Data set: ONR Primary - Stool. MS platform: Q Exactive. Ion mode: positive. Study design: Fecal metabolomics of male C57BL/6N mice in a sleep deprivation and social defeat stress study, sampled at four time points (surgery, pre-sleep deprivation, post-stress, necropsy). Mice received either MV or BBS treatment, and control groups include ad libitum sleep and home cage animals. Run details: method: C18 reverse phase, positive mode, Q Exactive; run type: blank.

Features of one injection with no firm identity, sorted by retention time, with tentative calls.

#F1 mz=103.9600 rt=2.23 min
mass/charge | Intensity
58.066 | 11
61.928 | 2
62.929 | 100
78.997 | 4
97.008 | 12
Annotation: Likely inorganic or metal-containing ion. (p = 0.80)

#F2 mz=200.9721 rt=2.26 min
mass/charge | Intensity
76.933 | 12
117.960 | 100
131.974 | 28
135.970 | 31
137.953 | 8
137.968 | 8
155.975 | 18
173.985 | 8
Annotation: Likely inorganic or metal-containing ion. (p = 0.80)

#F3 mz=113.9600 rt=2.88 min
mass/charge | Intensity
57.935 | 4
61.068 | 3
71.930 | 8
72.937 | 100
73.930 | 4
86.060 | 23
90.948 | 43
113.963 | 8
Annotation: Likely inorganic or metal-containing ion. (p = 0.80)

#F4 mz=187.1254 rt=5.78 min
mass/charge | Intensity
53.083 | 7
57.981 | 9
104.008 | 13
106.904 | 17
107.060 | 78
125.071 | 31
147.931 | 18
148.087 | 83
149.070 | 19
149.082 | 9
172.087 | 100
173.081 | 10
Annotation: Formula: undetermined. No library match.

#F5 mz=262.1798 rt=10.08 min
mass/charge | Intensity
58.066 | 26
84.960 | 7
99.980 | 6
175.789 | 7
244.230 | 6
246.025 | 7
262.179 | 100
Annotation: Ion formula C16H24NO2+; adduct and structure open.

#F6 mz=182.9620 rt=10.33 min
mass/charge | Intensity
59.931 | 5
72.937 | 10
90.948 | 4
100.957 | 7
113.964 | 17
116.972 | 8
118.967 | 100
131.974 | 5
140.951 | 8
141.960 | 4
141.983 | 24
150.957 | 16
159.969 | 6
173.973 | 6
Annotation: Likely inorganic or metal-containing ion. (p = 0.80)
